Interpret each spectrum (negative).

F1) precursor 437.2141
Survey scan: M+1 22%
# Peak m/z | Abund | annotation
59.0135 | 999 | C2H3O2-
88.0398 | 506 | C3H6NO2-
96.9604 | 140 | 
118.9795 | 157 | 
127.0395 | 290 | C6H7O3-
146.0818 | 169 | C6H12NO3-
153.8745 | 148 | 
218.1031 | 784 | C9H16NO5-
240.2782 | 169 | 
ID: Ion formula probably C18H33N2O10-. Estimated probability 0.77. Eluted at 2.9 min. CE 35.

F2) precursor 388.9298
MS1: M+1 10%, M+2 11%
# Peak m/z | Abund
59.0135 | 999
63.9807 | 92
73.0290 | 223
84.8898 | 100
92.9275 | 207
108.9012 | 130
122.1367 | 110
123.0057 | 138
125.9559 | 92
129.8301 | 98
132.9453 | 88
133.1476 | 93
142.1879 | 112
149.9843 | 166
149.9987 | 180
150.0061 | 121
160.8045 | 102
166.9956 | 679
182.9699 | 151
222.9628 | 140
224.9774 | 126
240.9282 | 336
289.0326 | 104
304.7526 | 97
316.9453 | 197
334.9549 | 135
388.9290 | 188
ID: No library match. No formula scored well. Eluted at 4.0 min. CE 35.

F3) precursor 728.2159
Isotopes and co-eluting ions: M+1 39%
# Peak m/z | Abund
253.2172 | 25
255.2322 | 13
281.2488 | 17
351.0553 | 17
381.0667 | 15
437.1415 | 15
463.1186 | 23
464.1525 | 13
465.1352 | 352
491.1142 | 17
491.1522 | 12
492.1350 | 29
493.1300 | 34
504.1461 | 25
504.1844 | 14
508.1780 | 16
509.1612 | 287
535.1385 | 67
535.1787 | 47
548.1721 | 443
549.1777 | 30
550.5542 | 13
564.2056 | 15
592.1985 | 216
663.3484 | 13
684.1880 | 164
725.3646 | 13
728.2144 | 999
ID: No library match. Tentative formulas, best first: C30H38N3O18- (94% of fragment height). Eluted at 1.2 min. CE 35.

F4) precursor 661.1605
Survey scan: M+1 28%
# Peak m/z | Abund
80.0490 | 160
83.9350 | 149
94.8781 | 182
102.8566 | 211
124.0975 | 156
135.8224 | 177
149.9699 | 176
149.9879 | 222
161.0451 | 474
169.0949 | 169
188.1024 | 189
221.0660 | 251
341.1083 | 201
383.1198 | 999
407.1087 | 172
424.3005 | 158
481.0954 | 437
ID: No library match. No formula scored well. Losses from the precursor: C6H12O6 to 481.0954. Eluted at 6.8 min. CE 35.

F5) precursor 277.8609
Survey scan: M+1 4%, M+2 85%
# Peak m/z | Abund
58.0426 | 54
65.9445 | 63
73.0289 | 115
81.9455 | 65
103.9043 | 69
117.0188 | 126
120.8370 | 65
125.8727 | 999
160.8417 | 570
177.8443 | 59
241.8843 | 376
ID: Reads as inorganic or metal-containing ion. Estimated probability 0.80. Eluted at 3.3 min. CE 35.

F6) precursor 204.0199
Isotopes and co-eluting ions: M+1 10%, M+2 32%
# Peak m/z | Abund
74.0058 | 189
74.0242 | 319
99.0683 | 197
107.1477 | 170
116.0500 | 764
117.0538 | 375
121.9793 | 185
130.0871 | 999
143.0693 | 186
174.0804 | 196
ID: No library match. No formula scored well. Eluted at 4.7 min. CE 35.

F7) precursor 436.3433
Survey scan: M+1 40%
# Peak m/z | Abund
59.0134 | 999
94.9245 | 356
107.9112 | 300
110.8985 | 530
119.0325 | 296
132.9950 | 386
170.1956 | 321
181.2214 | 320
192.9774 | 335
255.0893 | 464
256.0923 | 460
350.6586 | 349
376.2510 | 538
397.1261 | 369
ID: Ion formula probably C26H46NO4-. A better scan would help confirm this. Some main peaks are unassigned, so the spectrum may be mixed. Eluted at 3.0 min. CE 35.

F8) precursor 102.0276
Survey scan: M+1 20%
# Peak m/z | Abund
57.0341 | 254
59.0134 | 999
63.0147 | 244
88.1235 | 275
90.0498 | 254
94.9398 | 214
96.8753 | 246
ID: C4H5O3-; most likely C4H6O3 as [M-H]-. No structure assigned. What was isolated is the M+1 isotope of that ion. Estimated probability 0.76. Eluted at 4.1 min. CE 35.

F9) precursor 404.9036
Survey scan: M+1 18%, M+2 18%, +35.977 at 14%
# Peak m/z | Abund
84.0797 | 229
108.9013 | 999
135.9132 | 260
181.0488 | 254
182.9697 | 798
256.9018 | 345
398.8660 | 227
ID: Reads as inorganic or metal-containing ion. Estimated probability 0.80. Eluted at 5.7 min. CE 35.

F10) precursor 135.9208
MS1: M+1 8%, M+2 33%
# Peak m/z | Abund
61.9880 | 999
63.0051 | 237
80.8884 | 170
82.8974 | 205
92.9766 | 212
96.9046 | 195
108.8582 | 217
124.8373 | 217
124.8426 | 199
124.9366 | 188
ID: Reads as inorganic or metal-containing ion. Estimated probability 0.65. Eluted at 22.0 min. CE 35.

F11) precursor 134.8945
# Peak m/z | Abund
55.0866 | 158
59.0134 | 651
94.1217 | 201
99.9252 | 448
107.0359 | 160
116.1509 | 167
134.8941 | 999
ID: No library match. No formula scored well. The spectrum may be mixed. Eluted at 9.3 min. CE 35.

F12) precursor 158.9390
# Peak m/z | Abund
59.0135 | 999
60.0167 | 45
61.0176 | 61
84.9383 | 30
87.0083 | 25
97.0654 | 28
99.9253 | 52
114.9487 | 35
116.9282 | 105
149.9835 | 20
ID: Reads as inorganic or metal-containing ion. A better scan would help confirm this. Estimated probability 0.78. The spectrum may be mixed. Eluted at 2.3 min. CE 35.

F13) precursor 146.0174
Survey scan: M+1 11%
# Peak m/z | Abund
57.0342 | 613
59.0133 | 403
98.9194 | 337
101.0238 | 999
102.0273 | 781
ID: C5H5O5-; most likely C5H6O5 as [M-H]-. No structure assigned. What was isolated is the M+1 isotope of that ion. Estimated probability 0.78. Eluted at 5.7 min. CE 35.

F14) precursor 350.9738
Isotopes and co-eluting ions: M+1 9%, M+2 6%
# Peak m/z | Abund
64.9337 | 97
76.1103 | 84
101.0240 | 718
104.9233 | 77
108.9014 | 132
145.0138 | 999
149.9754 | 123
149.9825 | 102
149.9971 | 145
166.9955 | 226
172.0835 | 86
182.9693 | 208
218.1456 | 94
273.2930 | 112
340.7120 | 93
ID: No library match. No formula scored well. Eluted at 4.0 min. CE 35.

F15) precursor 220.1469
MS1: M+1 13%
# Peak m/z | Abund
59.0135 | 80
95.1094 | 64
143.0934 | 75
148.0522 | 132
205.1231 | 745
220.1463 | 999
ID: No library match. No formula scored well. Eluted at 15.2 min. CE 35.

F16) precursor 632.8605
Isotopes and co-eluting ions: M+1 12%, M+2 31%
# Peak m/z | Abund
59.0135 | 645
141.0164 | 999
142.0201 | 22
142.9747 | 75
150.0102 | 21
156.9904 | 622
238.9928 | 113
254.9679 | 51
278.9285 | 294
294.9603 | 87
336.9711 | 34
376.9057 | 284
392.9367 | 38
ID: Reads as salt cluster ion (C7H13O20P2Na5K-). Estimated probability 0.77. Eluted at 7.2 min. CE 35.

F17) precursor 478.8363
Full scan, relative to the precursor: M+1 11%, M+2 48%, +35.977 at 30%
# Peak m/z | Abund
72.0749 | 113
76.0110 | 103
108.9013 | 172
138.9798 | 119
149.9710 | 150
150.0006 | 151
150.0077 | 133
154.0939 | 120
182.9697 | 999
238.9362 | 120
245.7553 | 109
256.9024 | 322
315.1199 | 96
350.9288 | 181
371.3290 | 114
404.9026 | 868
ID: Reads as inorganic or metal-containing ion. Estimated probability 0.65. Eluted at 4.1 min. CE 35.

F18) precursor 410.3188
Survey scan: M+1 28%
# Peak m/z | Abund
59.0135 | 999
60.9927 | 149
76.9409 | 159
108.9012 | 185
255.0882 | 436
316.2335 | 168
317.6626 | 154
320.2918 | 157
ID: Ion formula probably C24H42NO4-. What was isolated is the M+2 isotope of that ion. Eluted at 3.0 min. CE 35.

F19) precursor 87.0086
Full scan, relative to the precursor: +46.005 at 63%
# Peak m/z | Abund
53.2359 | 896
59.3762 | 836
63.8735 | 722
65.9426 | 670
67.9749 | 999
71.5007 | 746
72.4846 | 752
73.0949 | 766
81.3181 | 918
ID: Ion formula probably C3H3O3-. This ion alone may not settle the call. Some main peaks are unassigned, so the spectrum may be mixed. Eluted at 18.7 min. CE 35.

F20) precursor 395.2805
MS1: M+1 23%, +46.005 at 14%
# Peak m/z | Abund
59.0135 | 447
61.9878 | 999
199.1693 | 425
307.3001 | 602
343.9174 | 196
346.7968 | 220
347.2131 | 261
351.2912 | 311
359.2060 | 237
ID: Ion formula probably C23H39O5-. Some main peaks are unassigned, so the spectrum may be mixed. Eluted at 1.3 min. CE 35.

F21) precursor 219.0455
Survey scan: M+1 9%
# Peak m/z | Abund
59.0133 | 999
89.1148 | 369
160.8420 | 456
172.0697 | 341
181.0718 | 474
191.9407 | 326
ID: The ion is C6H14ClO6-. What was isolated is the M+2 isotope of that ion. Eluted at 5.2 min. CE 35.

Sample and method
Organism: Vibrio cholerae
MS platform: Thermo Fusion Orbitrap
Sample: material: bacterial cells; genotype: wild type; strain: N16961 background; method: hilic neg; sample source: Bacterial origin
Dataset: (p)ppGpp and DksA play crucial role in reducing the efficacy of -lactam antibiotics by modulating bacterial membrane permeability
